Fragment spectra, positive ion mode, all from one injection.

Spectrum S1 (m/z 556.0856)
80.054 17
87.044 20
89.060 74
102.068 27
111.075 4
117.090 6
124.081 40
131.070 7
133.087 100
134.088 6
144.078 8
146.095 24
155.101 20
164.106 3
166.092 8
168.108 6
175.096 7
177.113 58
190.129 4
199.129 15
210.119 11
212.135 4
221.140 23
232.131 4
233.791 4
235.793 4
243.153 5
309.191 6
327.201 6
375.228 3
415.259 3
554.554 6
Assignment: Fragments with one fitting formula: 89.060 C4H9O2+, 87.044 C4H7O2+. Eluted at 4.0 min.

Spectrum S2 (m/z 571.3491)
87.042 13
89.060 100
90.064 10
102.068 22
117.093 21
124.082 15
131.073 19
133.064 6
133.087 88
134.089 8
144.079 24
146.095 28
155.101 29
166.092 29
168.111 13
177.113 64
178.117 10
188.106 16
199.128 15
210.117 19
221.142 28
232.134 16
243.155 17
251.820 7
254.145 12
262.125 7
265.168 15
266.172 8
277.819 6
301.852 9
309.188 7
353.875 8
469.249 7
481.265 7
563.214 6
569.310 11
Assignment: Tentative composition C30H51O10+. A better scan would help confirm this. Eluted at 4.0 min.

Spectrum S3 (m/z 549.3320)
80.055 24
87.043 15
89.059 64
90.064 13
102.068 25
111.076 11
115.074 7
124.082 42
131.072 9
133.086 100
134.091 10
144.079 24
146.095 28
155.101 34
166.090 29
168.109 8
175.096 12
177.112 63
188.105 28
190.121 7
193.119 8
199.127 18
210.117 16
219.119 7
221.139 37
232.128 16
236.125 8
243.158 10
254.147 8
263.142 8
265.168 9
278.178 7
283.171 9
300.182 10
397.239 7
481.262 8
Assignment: Fragments with one fitting formula: 89.059 C4H9O2+, 87.043 C4H7O2+. Eluted at 4.0 min.

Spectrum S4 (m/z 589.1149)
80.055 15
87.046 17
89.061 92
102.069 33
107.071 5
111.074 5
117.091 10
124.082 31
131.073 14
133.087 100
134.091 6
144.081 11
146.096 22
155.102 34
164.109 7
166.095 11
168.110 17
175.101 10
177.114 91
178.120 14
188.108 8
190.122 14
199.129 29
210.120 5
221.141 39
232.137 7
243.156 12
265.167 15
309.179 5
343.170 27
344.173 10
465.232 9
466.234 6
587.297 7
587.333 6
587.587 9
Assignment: Fragments with one fitting formula: 146.096 C10H12N+, 144.081 C10H10N+, 117.091 C6H13O2+, 107.071 C4H11O3+, 89.061 C4H9O2+. Eluted at 4.0 min.

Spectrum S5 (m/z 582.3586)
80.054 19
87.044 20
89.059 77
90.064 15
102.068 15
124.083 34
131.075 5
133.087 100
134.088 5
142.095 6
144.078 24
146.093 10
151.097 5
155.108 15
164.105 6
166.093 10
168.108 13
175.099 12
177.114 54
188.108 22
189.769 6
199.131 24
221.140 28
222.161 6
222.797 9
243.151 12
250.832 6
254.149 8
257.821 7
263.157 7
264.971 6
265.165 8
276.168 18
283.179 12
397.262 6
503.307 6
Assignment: Fragments with one fitting formula: 89.059 C4H9O2+, 87.044 C4H7O2+. Eluted at 4.0 min.

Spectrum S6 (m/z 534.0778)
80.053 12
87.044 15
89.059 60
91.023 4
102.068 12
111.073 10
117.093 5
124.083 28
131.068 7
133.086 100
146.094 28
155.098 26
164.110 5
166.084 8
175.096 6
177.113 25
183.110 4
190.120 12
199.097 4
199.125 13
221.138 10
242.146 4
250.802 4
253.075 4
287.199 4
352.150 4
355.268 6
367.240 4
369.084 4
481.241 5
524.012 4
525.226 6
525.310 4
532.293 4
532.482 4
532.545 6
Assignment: Fragments with one fitting formula: 89.059 C4H9O2+, 87.044 C4H7O2+. Eluted at 4.0 min.

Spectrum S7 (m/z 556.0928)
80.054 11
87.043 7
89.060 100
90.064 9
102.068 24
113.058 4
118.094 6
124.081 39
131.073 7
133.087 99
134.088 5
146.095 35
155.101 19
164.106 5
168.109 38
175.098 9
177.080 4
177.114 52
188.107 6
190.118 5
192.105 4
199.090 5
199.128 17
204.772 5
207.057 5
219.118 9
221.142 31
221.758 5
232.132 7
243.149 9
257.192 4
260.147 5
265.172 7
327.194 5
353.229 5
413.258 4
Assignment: Fragments with one fitting formula: 89.060 C4H9O2+, 87.043 C4H7O2+. Eluted at 4.0 min.

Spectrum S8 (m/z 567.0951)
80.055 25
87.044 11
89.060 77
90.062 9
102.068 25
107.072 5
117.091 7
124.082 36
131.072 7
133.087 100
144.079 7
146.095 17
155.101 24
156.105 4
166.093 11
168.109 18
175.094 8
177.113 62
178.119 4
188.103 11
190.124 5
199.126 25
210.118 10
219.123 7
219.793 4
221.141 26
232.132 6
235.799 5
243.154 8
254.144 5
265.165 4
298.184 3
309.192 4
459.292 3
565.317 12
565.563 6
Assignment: Fragments with one fitting formula: 89.060 C4H9O2+, 87.044 C4H7O2+. Eluted at 4.0 min.

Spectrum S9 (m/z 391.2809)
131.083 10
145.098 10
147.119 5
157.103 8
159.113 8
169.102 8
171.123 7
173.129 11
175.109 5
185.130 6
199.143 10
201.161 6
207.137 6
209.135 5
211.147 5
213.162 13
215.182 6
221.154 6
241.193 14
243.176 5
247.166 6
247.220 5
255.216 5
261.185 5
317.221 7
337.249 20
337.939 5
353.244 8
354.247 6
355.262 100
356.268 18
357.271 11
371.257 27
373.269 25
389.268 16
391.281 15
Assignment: Formula candidates: C22H40NaO4+ (81% of fragment height). Losses from the precursor: H2O to 373.269, 3 H2O to 337.249. Fragments with one fitting formula: 169.102 C13H13+. Eluted at 3.9 min.

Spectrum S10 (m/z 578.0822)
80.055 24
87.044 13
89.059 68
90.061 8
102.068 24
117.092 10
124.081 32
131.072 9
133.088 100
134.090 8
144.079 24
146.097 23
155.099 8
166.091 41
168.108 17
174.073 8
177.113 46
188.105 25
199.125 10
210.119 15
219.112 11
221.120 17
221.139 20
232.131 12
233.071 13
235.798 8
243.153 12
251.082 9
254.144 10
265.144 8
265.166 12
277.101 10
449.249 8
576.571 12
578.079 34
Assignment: Fragments with one fitting formula: 146.097 C10H12N+, 117.092 C6H13O2+, 89.059 C4H9O2+, 87.044 C4H7O2+. Eluted at 4.0 min.

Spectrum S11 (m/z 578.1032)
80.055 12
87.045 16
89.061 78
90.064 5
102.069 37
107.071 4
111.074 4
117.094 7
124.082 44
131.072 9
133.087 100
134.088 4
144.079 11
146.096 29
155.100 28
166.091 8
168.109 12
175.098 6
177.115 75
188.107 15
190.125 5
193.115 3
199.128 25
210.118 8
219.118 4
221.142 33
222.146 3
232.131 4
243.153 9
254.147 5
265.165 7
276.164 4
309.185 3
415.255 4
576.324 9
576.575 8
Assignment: Fragments with one fitting formula: 146.096 C10H12N+, 89.061 C4H9O2+, 87.045 C4H7O2+. Eluted at 4.0 min.

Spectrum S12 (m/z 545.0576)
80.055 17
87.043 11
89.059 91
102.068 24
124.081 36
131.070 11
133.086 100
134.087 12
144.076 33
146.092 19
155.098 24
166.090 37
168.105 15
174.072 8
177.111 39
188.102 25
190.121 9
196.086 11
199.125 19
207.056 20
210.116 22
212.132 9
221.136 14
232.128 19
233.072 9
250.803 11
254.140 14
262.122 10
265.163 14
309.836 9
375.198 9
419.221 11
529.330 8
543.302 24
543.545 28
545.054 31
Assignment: Fragments with one fitting formula: 89.059 C4H9O2+, 87.043 C4H7O2+. Eluted at 4.0 min.

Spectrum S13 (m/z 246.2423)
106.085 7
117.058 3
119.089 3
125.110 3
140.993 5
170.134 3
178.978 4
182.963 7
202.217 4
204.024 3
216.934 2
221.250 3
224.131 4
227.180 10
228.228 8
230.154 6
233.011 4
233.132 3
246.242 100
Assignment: Tentative composition C14H32NO2+. A better scan would help confirm this. Eluted at 4.0 min.

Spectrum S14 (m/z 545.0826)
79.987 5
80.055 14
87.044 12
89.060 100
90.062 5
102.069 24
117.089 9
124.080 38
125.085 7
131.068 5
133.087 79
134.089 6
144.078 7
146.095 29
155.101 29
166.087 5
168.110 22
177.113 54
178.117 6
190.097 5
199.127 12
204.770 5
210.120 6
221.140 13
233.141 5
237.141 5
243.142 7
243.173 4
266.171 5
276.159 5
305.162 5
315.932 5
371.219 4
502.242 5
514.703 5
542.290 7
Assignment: Fragments with one fitting formula: 89.060 C4H9O2+, 87.044 C4H7O2+. Eluted at 4.0 min.

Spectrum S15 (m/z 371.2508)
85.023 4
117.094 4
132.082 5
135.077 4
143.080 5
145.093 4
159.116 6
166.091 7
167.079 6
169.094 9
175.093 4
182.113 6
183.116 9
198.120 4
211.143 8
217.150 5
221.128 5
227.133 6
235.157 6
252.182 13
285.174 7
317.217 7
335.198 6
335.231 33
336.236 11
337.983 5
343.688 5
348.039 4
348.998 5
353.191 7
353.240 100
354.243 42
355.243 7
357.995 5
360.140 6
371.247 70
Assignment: Losses from the precursor: H2O to 353.240, 2 H2O to 335.231. Fragments with one fitting formula: 159.116 C12H15+. Eluted at 3.9 min.

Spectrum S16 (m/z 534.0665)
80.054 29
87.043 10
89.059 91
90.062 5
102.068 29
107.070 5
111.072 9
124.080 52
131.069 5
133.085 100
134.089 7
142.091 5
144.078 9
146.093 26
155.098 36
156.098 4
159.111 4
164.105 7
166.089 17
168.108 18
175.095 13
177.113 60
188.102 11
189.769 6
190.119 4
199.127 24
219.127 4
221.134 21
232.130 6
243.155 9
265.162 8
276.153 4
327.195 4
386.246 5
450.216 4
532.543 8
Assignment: Fragments with one fitting formula: 89.059 C4H9O2+, 87.043 C4H7O2+. Eluted at 4.0 min.

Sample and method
Organism: Homo sapiens
MS platform: impact
Preparation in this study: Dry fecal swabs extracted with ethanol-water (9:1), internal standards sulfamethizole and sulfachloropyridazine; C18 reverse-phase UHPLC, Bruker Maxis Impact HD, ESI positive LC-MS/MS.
Time: day 6
Extract: ethanol-water (9:1)
Method: C18 reverse phase, ESI positive, Maxis Impact HD
Clinical group: healthy
Material: feces
Title: Malawi Legume Study
Accession: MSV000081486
